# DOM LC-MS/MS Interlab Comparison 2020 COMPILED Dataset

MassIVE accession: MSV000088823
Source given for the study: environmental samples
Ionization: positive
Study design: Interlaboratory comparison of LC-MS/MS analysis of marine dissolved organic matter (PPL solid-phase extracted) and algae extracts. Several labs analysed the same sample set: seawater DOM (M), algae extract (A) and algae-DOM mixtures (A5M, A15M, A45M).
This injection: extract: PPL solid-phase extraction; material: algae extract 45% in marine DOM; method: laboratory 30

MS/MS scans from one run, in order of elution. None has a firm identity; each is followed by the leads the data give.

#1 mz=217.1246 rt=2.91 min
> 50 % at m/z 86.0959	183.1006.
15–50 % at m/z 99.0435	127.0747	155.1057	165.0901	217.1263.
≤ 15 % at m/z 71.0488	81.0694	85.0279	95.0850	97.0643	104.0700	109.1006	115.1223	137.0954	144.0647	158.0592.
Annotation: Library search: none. Formula: undetermined. Fragments with one fitting formula: 155.1057 C9H15O2+, 127.0747 C7H11O2+, 109.1006 C8H13+, 104.0700 C4H10NO2+, 99.0435 C5H7O2+, 97.0643 C6H9O+, 95.0850 C7H11+, 85.0279 C4H5O2+, 81.0694 C6H9+, 71.0488 C4H7O+.

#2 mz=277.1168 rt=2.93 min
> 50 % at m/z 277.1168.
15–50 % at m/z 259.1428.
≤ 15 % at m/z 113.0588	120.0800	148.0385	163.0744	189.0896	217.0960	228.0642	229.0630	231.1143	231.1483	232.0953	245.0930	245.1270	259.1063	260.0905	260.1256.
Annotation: The ion is C14H17N2O4+.

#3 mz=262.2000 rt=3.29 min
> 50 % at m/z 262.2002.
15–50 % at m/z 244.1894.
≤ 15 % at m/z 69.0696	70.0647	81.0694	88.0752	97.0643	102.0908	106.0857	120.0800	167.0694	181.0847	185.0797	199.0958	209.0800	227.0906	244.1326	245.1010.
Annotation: Tentative composition C13H28NO4+.
Peaks:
69.0696 C5H9+
70.0647 C4H8N+
81.0694 C6H9+
88.0752 C4H10NO+
97.0643 C6H9O+
102.0908 C5H12NO+
106.0857 C4H12NO2+
120.0800 C8H10N+
244.1894 C13H26NO3+
262.2002 C13H28NO4+ precursor

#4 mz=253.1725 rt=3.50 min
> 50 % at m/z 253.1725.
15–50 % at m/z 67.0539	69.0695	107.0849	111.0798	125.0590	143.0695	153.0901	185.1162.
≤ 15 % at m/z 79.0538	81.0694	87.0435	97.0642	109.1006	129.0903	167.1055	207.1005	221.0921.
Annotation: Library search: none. Formula: undetermined. Fragments with one fitting formula: 109.1006 C8H13+, 107.0849 C8H11+, 81.0694 C6H9+, 79.0538 C6H7+, 69.0695 C5H9+, 67.0539 C5H7+.

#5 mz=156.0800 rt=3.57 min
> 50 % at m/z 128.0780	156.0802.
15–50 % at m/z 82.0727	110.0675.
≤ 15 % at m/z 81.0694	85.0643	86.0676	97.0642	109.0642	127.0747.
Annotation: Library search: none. Formula: undetermined.

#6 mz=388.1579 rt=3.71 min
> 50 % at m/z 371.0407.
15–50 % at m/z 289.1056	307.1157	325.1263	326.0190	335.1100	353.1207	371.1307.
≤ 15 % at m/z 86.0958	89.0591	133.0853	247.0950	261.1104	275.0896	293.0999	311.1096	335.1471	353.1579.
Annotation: Likely formula C17H22O9 ([M+NH4]+, ion C17H26NO9+).
Peaks:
89.0591 C4H9O2+
133.0853 C6H13O3+
247.0950 C14H15O4+
261.1104 C15H17O4+
275.0896 C15H15O5+
289.1056 C16H17O5+
293.0999 C15H17O6+
307.1157 C16H19O6+
325.1263 C16H21O7+
335.1100 C17H19O7+
353.1207 C17H21O8+
371.1307 C17H23O9+

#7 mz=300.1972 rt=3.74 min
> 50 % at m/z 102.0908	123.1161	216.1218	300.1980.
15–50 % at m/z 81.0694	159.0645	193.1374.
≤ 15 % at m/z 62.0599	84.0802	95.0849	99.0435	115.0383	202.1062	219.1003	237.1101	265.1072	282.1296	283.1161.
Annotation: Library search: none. Formula: undetermined. Fragments with one fitting formula: 123.1161 C9H15+, 102.0908 C5H12NO+, 99.0435 C5H7O2+, 84.0802 C5H10N+, 81.0694 C6H9+, 62.0599 C2H8NO+.

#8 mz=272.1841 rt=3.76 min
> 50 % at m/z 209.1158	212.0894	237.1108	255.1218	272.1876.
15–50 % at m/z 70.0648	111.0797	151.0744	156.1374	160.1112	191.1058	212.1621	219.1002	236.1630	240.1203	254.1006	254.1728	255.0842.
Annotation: Tentative composition C14H26NO4+.
Peaks:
70.0648 C4H8N+
111.0797 C7H11O+
156.1374 C9H18NO+
160.1112 C11H14N+
191.1058 C12H15O2+
209.1158 C12H17O3+
236.1630 C14H22NO2+
254.1728 C14H24NO3+

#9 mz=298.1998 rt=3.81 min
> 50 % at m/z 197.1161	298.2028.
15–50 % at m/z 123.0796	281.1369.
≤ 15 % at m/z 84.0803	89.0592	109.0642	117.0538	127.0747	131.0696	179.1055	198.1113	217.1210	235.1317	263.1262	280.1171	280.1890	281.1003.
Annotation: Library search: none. Tentative formulas, best first: C16H28NO4+ (score 0.89, explains 75%). If right, neutral C16H27NO4, [M+H]+. Under C16H28NO4+: fragment formulas: 280.1890 C16H26NO3+, 235.1317 C14H19O3+, 217.1210 C14H17O2+, 198.1113 C10H16NO3+, 197.1161 C11H17O3+, 179.1055 C11H15O2+, 131.0696 C6H11O3+, 127.0747 C7H11O2+, 123.0796 C8H11O+, 117.0538 C5H9O3+, 109.0642 C7H9O+, 84.0803 C5H10N+. Losses from the precursor: H2O to 280.1890.

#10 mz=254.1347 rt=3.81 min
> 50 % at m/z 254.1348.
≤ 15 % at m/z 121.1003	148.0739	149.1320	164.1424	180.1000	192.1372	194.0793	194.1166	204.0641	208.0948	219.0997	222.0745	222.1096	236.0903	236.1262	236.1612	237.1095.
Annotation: Tentative composition C11H21NNaO4+. Another ion of the same compound would help confirm this.

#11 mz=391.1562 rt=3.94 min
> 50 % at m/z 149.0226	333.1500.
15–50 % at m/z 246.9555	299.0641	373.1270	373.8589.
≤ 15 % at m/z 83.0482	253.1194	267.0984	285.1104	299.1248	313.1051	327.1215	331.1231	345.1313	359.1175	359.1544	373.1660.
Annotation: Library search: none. Formula: undetermined. Fragments with one fitting formula: 83.0482 C5H7O+.

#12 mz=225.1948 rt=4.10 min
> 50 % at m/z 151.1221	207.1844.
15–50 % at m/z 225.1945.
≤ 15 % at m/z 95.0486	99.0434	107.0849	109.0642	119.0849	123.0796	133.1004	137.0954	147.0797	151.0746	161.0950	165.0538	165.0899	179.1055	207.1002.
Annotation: Likely formula C13H24N2O ([M+H]+, ion C13H25N2O+).
Peaks:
95.0486 C6H7O+
107.0849 C8H11+
109.0642 C7H9O+
119.0849 C9H11+
123.0796 C8H11O+
137.0954 C9H13O+
151.1221 C9H15N2+
207.1844 C13H23N2+
225.1945 C13H25N2O+ precursor

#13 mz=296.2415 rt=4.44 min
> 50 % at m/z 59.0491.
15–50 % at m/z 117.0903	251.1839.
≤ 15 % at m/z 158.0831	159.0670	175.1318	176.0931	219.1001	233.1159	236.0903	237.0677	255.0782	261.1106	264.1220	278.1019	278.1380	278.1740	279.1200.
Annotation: Tentative composition C14H34NO5+. This spectrum alone may not be enough to confirm it.
Peaks:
59.0491 C3H7O+
117.0903 C6H13O2+
251.1839 C12H27O5+
Possible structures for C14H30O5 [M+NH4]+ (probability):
1-[2-[2-[2-(2-ethoxyethoxy)ethoxy]ethoxy]ethoxy]butane, CCCCOCCOCCOCCOCCOCC, p=31%
none of these, p=69%

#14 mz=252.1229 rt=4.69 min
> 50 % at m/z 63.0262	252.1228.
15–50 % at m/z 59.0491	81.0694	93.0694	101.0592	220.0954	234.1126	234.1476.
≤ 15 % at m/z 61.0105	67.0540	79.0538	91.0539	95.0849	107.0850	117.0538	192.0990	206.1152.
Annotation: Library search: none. Formula: undetermined. Losses from the precursor: H2O to 234.1126. Fragments with one fitting formula: 117.0538 C5H9O3+, 107.0850 C8H11+, 101.0592 C5H9O2+, 95.0849 C7H11+, 93.0694 C7H9+, 91.0539 C7H7+, 81.0694 C6H9+, 79.0538 C6H7+, 67.0540 C5H7+, 59.0491 C3H7O+.

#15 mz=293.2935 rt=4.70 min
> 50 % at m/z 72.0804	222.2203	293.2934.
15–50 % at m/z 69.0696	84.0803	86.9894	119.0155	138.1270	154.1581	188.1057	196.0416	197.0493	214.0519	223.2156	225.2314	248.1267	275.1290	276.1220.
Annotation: Tentative composition C19H37N2+.
Peaks:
69.0696 C5H9+
72.0804 C4H10N+
84.0803 C5H10N+
138.1270 C9H16N+
154.1581 C10H20N+
222.2203 C15H28N+
223.2156 C14H27N2+
225.2314 C14H29N2+
293.2934 C19H37N2+ precursor

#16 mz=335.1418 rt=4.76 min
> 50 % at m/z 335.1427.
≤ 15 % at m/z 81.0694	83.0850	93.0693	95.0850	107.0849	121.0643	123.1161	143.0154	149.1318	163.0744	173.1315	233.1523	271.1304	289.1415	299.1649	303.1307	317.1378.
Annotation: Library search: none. Formula: undetermined. Losses from the precursor: HCl to 299.1649. Fragments with one fitting formula: 173.1315 C13H17+, 149.1318 C11H17+, 123.1161 C9H15+, 121.0643 C8H9O+, 107.0849 C8H11+, 95.0850 C7H11+, 93.0693 C7H9+, 83.0850 C6H11+, 81.0694 C6H9+.

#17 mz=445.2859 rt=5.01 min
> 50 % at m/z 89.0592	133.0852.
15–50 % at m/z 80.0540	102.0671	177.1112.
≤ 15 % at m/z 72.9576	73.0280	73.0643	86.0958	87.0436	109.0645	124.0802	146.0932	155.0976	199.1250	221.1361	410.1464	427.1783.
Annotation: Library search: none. Formula: undetermined. Fragments with one fitting formula: 133.0852 C6H13O3+, 109.0645 C7H9O+, 89.0592 C4H9O2+, 87.0436 C4H7O2+, 86.0958 C5H12N+, 73.0280 C3H5O2+. Possible markers: 133.0852 (polyethylene glycol unit), 89.0592 (polyethylene glycol unit).

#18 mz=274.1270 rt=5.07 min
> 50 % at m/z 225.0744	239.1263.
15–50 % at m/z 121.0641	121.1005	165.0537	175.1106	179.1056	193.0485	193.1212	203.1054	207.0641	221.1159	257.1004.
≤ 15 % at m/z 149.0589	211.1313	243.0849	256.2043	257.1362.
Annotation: Likely formula C12H16O6 ([M+NH4]+, ion C12H20NO6+).
Peaks:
121.0641 C8H9O+
149.0589 C9H9O2+
165.0537 C9H9O3+
179.1056 C11H15O2+
193.0485 C10H9O4+
207.0641 C11H11O4+
225.0744 C11H13O5+
243.0849 C11H15O6+
257.1004 C12H17O6+

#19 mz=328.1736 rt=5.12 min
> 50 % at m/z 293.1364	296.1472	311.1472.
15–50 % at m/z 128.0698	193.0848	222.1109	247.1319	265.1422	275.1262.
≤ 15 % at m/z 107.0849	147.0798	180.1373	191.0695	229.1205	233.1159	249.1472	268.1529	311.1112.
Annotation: Tentative composition C16H26NO6+. This scan alone may not settle the call.
Peaks:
107.0849 C8H11+
128.0698 C6H10NO2+
147.0798 C10H11O+
180.1373 C11H18NO+
193.0848 C11H13O3+
222.1109 C12H16NO3+
229.1205 C15H17O2+
233.1159 C14H17O3+
247.1319 C15H19O3+
249.1472 C15H21O3+
265.1422 C15H21O4+
268.1529 C14H22NO4+
275.1262 C16H19O4+
293.1364 C16H21O5+
296.1472 C15H22NO5+
311.1472 C16H23O6+

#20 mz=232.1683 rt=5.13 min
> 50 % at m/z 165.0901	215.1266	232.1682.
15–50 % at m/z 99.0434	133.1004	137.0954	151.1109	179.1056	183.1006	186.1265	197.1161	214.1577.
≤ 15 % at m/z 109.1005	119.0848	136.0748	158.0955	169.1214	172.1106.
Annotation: Tentative composition C15H22NO+.

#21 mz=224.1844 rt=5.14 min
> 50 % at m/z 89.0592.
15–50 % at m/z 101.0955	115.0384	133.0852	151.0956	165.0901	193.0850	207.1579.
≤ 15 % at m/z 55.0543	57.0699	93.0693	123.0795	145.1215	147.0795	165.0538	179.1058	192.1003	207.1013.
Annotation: Likely Triethylene glycol monobutyl ether, CCCCOCCOCCOCCO (C10H22O4, [M+NH4]+).
Peaks:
55.0543 C4H7+
57.0699 C4H9+ (piece *CCCC)
89.0592 C4H9O2+ (piece *CCOCCO)
93.0693 C7H9+
101.0955 C6H13O+ (piece *CCOCCCC)
123.0795 C8H11O+
145.1215 C8H17O2+ (piece *CCOCCOCCCC)
151.0956 C6H15O4+ (piece *OCCOCCOCCO)
207.1579 C10H23O4+
Possible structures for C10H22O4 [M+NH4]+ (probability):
Triethylene glycol monobutyl ether, CCCCOCCOCCOCCO, p=90%
none of these, p=10%

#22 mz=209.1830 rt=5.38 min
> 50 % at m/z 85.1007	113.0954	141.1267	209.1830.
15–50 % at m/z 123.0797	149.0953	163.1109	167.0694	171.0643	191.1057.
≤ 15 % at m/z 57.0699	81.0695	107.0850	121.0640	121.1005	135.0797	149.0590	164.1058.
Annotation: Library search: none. Formula: undetermined.

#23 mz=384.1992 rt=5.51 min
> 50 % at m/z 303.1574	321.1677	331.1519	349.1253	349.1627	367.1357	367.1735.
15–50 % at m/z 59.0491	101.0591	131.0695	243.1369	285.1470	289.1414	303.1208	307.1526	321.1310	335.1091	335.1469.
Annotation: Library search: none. Tentative formulas, best first: C19H30NO7+ (score 0.85, explains 84%). If right, neutral C19H26O7, [M+NH4]+. Under C19H30NO7+: assigned ions: 367.1735 C19H27O7+, 349.1627 C19H25O6+, 335.1469 C18H23O6+, 331.1519 C19H23O5+, 321.1677 C18H25O5+, 321.1310 C17H21O6+, 307.1526 C17H23O5+, 303.1574 C18H23O4+, 303.1208 C17H19O5+, 289.1414 C17H21O4+, 285.1470 C18H21O3+, 243.1369 C16H19O2+, 131.0695 C6H11O3+, 101.0591 C5H9O2+, 59.0491 C3H7O+. Losses from the precursor: NH3 to 367.1735, H2O + NH3 to 349.1627.

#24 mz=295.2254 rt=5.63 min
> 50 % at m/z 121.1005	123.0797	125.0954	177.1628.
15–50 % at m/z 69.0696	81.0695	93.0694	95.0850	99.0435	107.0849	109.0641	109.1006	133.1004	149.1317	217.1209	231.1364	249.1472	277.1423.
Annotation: Likely formula C18H30O3 ([M+H]+, ion C18H31O3+).
Peaks:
69.0696 C5H9+
81.0695 C6H9+
93.0694 C7H9+
95.0850 C7H11+
99.0435 C5H7O2+
107.0849 C8H11+
109.0641 C7H9O+
109.1006 C8H13+
123.0797 C8H11O+
125.0954 C8H13O+
133.1004 C10H13+
149.1317 C11H17+
177.1628 C13H21+

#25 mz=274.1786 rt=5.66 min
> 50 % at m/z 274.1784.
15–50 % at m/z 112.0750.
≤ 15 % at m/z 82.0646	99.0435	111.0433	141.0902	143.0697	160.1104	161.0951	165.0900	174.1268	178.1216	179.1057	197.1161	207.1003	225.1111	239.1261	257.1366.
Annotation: Tentative composition C17H24NO2+.
Peaks:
82.0646 C5H8N+
99.0435 C5H7O2+
111.0433 C6H7O2+
112.0750 C6H10NO+
141.0902 C8H13O2+
160.1104 C11H14N+
161.0951 C11H13O+
165.0900 C10H13O2+
174.1268 C12H16N+
178.1216 C11H16NO+
179.1057 C11H15O2+
274.1784 C17H24NO2+ precursor
